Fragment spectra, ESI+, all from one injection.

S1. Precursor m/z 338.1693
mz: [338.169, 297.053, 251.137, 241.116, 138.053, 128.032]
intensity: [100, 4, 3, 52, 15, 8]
annotation: ["precursor", null, "C11H20N2NaO3+ loss of C3H5NO2", "C9H18N2NaO4+ loss of C5H7NO", "C5H9NNaO2+", "C3H7NNaO3+"]
Interpretation: [M+Na]+ of C14H25N3O5; a weak lead is Ser-Leu-Pro, CC(C)CC(NC(=O)C(N)CO)C(=O)N1CCCC1C(=O)O or something close to it. Class: Carboxylic acids and derivatives. It comes off at 105 s.
Structure candidates for C14H25N3O5 [M+Na]+, most likely first: Ser-Ile-Pro, CCC(C)C(NC(=O)C(N)CO)C(=O)N1CCCC1C(=O)O (9%); Ser-Leu-Pro, CC(C)CC(NC(=O)C(N)CO)C(=O)N1CCCC1C(=O)O (4%); something else (87%)

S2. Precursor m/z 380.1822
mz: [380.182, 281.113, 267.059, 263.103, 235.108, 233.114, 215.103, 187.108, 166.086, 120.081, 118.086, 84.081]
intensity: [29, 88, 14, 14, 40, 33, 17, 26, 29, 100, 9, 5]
annotation: ["precursor", "C13H17N2O5+ loss of C5H9NO", null, "C13H15N2O4+", "C12H15N2O3+", "C9H17N2O5+", "C9H15N2O4+", "C8H15N2O3+", "C9H12NO2+", "C8H10N+", "C5H12NO2+", "C5H10N+"]
Interpretation: C18H26N3O6+; most likely C18H25N3O6 as [M+H]+. No structure assigned. It comes off at 112 s.
Structure candidates for C18H25N3O6 [M+H]+, most likely first: Phe-Asp-Val, CC(C)C(NC(=O)C(CC(=O)O)NC(=O)C(N)Cc1ccccc1)C(=O)O (16%); Val-Asp-Phe, CC(C)C(N)C(=O)NC(CC(=O)O)C(=O)NC(Cc1ccccc1)C(=O)O (8%); something else (76%)

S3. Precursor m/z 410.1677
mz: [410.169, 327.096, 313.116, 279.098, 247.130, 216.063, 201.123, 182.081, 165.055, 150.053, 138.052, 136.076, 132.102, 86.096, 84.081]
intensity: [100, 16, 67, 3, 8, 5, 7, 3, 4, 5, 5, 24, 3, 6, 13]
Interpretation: Small ions: 136.076 C8H10NO+, 86.096 C5H12N+, 84.081 C5H10N+. Often a marker: 136.076 (tyrosine immonium), 84.081 (lysine or pipecolate immonium); isomers are possible. Formula: undetermined. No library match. It comes off at 113 s.

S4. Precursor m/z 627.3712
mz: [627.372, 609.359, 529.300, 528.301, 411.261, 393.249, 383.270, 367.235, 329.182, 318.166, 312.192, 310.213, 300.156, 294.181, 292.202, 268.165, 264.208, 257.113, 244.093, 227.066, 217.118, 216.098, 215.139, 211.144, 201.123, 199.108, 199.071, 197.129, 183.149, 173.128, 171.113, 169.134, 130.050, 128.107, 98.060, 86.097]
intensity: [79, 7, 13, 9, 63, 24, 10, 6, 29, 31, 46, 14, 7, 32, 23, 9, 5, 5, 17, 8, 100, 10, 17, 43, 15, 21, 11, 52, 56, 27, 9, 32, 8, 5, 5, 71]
annotation: ["precursor", "C29H49N6O8+ loss of H2O", null, "C24H42N5O8+ loss of C5H9NO", null, null, "C24H35N2O2+", null, null, "C13H24N3O6+", "C15H26N3O4+", "C16H28N3O3+", "C13H22N3O5+", "C15H24N3O3+", "C16H26N3O2+", "C13H22N3O3+", "C15H26N3O+", "C11H17N2O5+", "C9H14N3O5+", "C9H11N2O5+", "C9H17N2O4+", "C8H14N3O4+", "C10H19N2O3+", "C11H19N2O2+", "C9H17N2O3+", "C9H15N2O3+", "C8H11N2O4+", "C10H17N2O2+", "C10H19N2O+", "C8H17N2O2+", "C8H15N2O2+", "C9H17N2O+", "C5H8NO3+", "C7H14NO+", "C5H8NO+", "C5H12N+"]
Interpretation: [M+H]+ of C29H50N6O9; a weak lead is CCC(C)C(NC(=O)C1CCCN1C(=O)C(N)C(C)C)C(=O)NC(C(=O)N1CCCC1C(=O)NC(C(=O)O)C(C)O)C(C)O or something close to it. Class: Polypeptides. It comes off at 114 s.
Structure candidates for C29H50N6O9 [M+H]+, most likely first: CCC(C)C(NC(=O)C1CCCN1C(=O)C(N)C(C)C)C(=O)NC(C(=O)N1CCCC1C(=O)NC(C(=O)O)C(C)O)C(C)O (26%); CC(C)CC(NC(=O)C1CCCN1C(=O)C(N)C(C)C)C(=O)NC(C(=O)N1CCCC1C(=O)NC(C(=O)O)C(C)O)C(C)O (in silico) (6%); something else (68%)

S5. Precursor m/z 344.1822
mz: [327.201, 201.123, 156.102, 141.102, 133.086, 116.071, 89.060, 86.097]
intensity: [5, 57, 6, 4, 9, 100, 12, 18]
annotation: [null, "C9H17N2O3+", "C8H14NO2+", "C7H13N2O+", "C6H13O3+", "C5H10NO2+", "C4H9O2+", "C5H12N+"]
Interpretation: C15H26N3O6+; most likely C15H25N3O6 as [M+H]+. No structure assigned. Class: Carboxylic acids and derivatives. It comes off at 106 s.
Structure candidates for C15H25N3O6 [M+H]+, most likely first: Asp-Ile-Pro, CCC(C)C(NC(=O)C(N)CC(=O)O)C(=O)N1CCCC1C(=O)O (18%); Asp-Leu-Pro, CC(C)CC(NC(=O)C(N)CC(=O)O)C(=O)N1CCCC1C(=O)O (6%); something else (76%)

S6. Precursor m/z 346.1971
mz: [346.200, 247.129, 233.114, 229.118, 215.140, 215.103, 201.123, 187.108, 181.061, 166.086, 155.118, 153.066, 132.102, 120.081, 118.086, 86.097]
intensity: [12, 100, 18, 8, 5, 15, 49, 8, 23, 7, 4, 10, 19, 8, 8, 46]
annotation: ["precursor", "C10H19N2O5+ loss of C5H9NO", "C9H17N2O5+", "C10H17N2O4+", "C10H19N2O3+", "C9H15N2O4+", "C9H17N2O3+", "C8H15N2O3+", "C8H9N2O3+", "C9H12NO2+", "C8H15N2O+", "C7H9N2O2+", "C6H14NO2+", "C8H10N+", "C5H12NO2+", "C5H12N+"]
Interpretation: C15H28N3O6+; most likely C15H27N3O6 as [M+H]+. No structure assigned. A better scan would help confirm this. It comes off at 101 s.

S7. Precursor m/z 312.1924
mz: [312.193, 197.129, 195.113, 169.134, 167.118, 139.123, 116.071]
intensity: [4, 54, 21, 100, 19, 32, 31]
annotation: ["precursor", "C10H17N2O2+", "C10H15N2O2+", "C9H17N2O+", "C9H15N2O+", "C8H15N2+", "C5H10NO2+"]
Interpretation: Tentative composition C15H26N3O4+. It comes off at 108 s.

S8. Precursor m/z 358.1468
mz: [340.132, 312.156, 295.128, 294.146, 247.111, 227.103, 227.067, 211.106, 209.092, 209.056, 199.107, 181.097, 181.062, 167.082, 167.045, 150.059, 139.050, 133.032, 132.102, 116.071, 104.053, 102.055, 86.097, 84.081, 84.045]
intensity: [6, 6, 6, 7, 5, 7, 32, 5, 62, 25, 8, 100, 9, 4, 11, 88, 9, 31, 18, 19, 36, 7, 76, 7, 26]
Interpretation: Small ions: 139.050 C6H7N2O2+, 132.102 C6H14NO2+, 116.071 C5H10NO2+, 102.055 C4H8NO2+, 86.097 C5H12N+, 84.081 C5H10N+, 84.045 C4H6NO+. Often a marker: 86.097 (leucine or isoleucine immonium), 84.045 (glutamate or glutamine fragment); isomers are possible. Formula: undetermined. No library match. It comes off at 105 s.

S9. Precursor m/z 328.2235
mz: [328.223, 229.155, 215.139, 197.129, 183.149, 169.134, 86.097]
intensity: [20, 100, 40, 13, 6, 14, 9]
annotation: ["precursor", "C11H21N2O3+ loss of C5H9NO", "C10H19N2O3+", "C10H17N2O2+", "C10H19N2O+", "C9H17N2O+", "C5H12N+"]
Interpretation: [M+H]+ of C16H29N3O4; a weak lead is CCC(C)C(NC(=O)C1CCCN1C(=O)C(N)C(C)C)C(=O)O or something close to it. It comes off at 110 s.
Structure candidates for C16H29N3O4 [M+H]+, most likely first: Ile-Pro-Val, CCC(C)C(N)C(=O)N1CCCC1C(=O)NC(C(=O)O)C(C)C (28%); Leu-Pro-Val, CC(C)CC(N)C(=O)N1CCCC1C(=O)NC(C(=O)O)C(C)C (14%); Diprotin B, CC(C)CC(NC(=O)C1CCCN1C(=O)C(N)C(C)C)C(=O)O (8%); CCC(C)C(NC(=O)C1CCCN1C(=O)C(N)C(C)C)C(=O)O (6%); something else (44%)

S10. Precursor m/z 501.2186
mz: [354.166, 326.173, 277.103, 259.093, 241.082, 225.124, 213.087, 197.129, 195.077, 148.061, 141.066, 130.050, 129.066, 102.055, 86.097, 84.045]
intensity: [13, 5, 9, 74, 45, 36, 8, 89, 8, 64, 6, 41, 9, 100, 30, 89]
annotation: ["C16H24N3O6+", null, "C10H17N2O7+", "C10H15N2O6+", "C10H13N2O5+", "C11H17N2O3+", "C9H13N2O4+", "C10H17N2O2+", "C9H11N2O3+", "C5H10NO4+", "C6H9N2O2+", "C5H8NO3+", "C5H9N2O2+", "C4H8NO2+", "C5H12N+", "C4H6NO+"]
Interpretation: C21H33N4O10+; most likely C21H32N4O10 as [M+H]+. No structure assigned. It comes off at 115 s.
Structure candidates for C21H32N4O10 [M+H]+, most likely first: CC(C)CC(NC(=O)C1CCC(=O)N1)C(=O)NC(CCC(=O)O)C(=O)NC(CCC(=O)O)C(=O)O (in silico) (13%); CCC(C)C(NC(=O)C1CCC(=O)N1)C(=O)NC(CCC(=O)O)C(=O)NC(CCC(=O)O)C(=O)O (in silico) (5%); something else (82%)

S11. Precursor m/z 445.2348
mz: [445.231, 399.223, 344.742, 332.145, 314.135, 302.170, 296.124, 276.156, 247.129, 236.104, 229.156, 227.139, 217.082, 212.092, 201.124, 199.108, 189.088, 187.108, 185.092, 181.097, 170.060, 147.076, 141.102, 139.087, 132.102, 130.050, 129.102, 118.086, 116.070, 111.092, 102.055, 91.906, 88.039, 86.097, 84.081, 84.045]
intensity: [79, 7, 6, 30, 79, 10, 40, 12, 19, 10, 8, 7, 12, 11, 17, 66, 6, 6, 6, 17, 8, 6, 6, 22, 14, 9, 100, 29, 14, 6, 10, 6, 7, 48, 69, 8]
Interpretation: Small ions: 147.076 C5H11N2O3+, 141.102 C7H13N2O+, 139.087 C7H11N2O+, 132.102 C6H14NO2+, 130.050 C5H8NO3+, 129.102 C6H13N2O+, 118.086 C5H12NO2+, 116.070 C5H10NO2+, 111.092 C6H11N2+, 102.055 C4H8NO2+, 88.039 C3H6NO2+, 86.097 C5H12N+, 84.081 C5H10N+, 84.045 C4H6NO+. Often a marker: 86.097 (leucine or isoleucine immonium), 84.081 (lysine or pipecolate immonium); isomers are possible. Formula: undetermined. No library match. It comes off at 111 s.

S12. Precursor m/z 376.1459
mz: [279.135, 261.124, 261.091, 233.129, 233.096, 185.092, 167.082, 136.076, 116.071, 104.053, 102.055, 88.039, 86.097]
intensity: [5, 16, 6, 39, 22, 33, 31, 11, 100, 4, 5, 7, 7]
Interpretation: Small ions: 167.082 C8H11N2O2+, 136.076 C8H10NO+, 116.071 C5H10NO2+, 102.055 C4H8NO2+, 88.039 C3H6NO2+, 86.097 C5H12N+. Formula: undetermined. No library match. It comes off at 103 s.

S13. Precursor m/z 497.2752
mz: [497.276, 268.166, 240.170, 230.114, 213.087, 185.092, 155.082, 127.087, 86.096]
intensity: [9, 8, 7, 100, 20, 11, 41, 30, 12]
annotation: ["precursor", "C13H22N3O3+", "C12H22N3O2+", "C9H16N3O4+", "C9H13N2O4+", "C8H13N2O3+", "C7H11N2O2+", "C6H11N2O+", "C5H12N+"]
Interpretation: [M+H]+ of C22H36N6O7; a weak lead is CCC(C)C(NC(=O)C1CCCN1C(=O)CN)C(=O)N1CCCC1C(=O)NC(CC(N)=O)C(=O)O or something close to it. Class: Polypeptides. It comes off at 107 s.
Structure candidates for C22H36N6O7 [M+H]+, most likely first: CCC(C)C(NC(=O)C1CCCN1C(=O)CN)C(=O)N1CCCC1C(=O)NC(CC(N)=O)C(=O)O (30%); CC(C)CC(NC(=O)C1CCCN1C(=O)CN)C(=O)N1CCCC1C(=O)NC(CC(N)=O)C(=O)O (in silico) (10%); something else (60%)

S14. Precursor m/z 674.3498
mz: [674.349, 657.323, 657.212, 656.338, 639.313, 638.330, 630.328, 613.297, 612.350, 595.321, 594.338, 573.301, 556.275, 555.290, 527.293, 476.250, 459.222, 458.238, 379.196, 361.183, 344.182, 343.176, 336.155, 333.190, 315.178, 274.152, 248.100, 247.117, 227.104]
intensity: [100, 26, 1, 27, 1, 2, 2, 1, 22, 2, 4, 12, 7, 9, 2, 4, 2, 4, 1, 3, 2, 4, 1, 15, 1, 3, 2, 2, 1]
annotation: ["precursor", "C30H46N6NaO9+ loss of NH3", null, "C30H47N7NaO8+ loss of H2O", null, null, null, "C28H42N6NaO8+ loss of C2H7NO", "C29H47N7NaO6+ loss of CH2O3", "C29H44N6NaO6+ loss of CH5NO3", null, null, null, "C26H40N6NaO6+", null, null, null, null, null, null, null, null, null, null, null, null, "C10H15N3NaO3+", null, null]
Interpretation: Tentative composition C30H49N7NaO9+. It comes off at 109 s.

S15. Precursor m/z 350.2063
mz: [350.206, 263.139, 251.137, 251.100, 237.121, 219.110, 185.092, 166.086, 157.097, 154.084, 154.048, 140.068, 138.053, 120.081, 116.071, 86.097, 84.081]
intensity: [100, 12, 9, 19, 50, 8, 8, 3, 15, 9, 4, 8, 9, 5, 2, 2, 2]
annotation: ["precursor", "C14H19N2O3+ loss of C2H10NNaO", "C11H20N2NaO3+ loss of C5H9NO", "C10H16N2NaO4+ loss of C6H13N", "C10H18N2NaO3+", "C10H16N2NaO2+", "C8H13N2O3+", "C9H12NO2+", "C7H13N2O2+", "C6H13NNaO2+", "C5H9NNaO3+", "C5H11NNaO2+", "C5H9NNaO2+", "C8H10N+", "C5H10NO2+", "C5H12N+", "C5H10N+"]
Interpretation: Tentative composition C16H29N3NaO4+. It comes off at 112 s.

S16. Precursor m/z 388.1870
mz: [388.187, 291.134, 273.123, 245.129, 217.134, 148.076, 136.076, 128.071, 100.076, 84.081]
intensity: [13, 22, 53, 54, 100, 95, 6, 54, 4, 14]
annotation: ["precursor", "C15H19N2O4+ loss of C5H7NO", "C15H17N2O3+", "C14H17N2O2+", "C13H17N2O+", "C9H10NO+", "C8H10NO+", "C6H10NO2+", "C5H10NO+", "C5H10N+"]
Interpretation: Tentative composition C20H26N3O5+. Class: Carboxylic acids and derivatives. It comes off at 112 s.

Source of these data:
Sample origin: Bacillus subtilis
Acquired on: Q Exactive
Data set: Bacillus-Fungus interaction IV
Tags: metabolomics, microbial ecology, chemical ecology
